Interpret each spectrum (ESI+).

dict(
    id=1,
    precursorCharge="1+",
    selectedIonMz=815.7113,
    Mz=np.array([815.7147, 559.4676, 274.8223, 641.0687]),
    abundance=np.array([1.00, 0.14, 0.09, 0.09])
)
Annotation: Composition C50H96NaO6+; not identified further. Another ion of the same compound would help confirm this.

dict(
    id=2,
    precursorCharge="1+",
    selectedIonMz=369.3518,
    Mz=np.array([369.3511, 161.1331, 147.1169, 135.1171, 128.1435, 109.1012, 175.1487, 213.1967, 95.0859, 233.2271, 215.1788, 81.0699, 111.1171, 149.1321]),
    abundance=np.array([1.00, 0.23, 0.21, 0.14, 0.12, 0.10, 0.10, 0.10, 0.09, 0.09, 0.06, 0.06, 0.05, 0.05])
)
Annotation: Tentatively Cholesterol, CC(C)CCCC(C)C1CCC2C3CC=C4CC(O)CCC4(C)C3CCC12C or a related isomer (C27H46O, [M+H-H2O]+). Class: Steroids and steroid derivatives. Estimated probability 0.64.
Possible structures (probability): Cholesterol, CC(C)CCCC(C)C1CCC2C3CC=C4CC(O)CCC4(C)C3CCC12C as [M+H-H2O]+: 25% | 5-beta-cholestan-3-beta,6-beta-diol, CC(C)CCCC(C)C1CCC2C3CC(O)C4CC(O)CCC4(C)C3CCC12C as [M+H-2H2O]+: 7% | 5alpha-Hydroxycholesterol, CC(C)CCCC(C)C1CCC2C3CCC4(O)CC(O)CCC4(C)C3CCC12C as [M+H-2H2O]+: 5% | CCCCCCC(C)C1CCC2C3CC=C4CC(O)CCC4(C)C3CCC12C as [M+H-H2O]+: 4% | 5beta-cholestane-3alpha,7alpha-diol, CC(C)CCCC(C)C1CCC2C3C(O)CC4CC(O)CCC4(C)C3CCC12C as [M+H-2H2O]+: 4% | not listed: 55%
Peak formulas, by exact mass: 369.3511 precursor | 233.2271 C17H29+ loss of C10H16 | 215.1788 C16H23+ loss of C11H22 | 175.1487 C13H19+ loss of C14H26 | 161.1331 C12H17+ | 149.1321 C11H17+ | 147.1169 C11H15+ | 135.1171 C10H15+ | 111.1171 C8H15+ | 109.1012 C8H13+ | 95.0859 C7H11+ | 81.0699 C6H9+

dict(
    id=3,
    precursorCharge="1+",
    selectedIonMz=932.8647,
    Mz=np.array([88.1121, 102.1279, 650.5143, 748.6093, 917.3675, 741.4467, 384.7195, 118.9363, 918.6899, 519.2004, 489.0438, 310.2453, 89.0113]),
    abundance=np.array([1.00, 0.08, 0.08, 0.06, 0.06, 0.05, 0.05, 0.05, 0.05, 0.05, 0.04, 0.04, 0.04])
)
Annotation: Best ion formula, uncertain: C59H114NO6+. This scan alone may not settle the call. Estimated probability 0.79.

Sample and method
Organism or sample type: Homo sapiens
MS platform: Thermo Q Exactive Orbitrap
Extract: butanol-methanol 1:1
Genotype: wild type control
Material: prostate cancer cells
Strain: 22Rv1
Sample: condition: 22rv1_CTL; chromatography: Reversed phase; Acquity CSH C18 (100 x 2.1mm, 1.7um)
Study: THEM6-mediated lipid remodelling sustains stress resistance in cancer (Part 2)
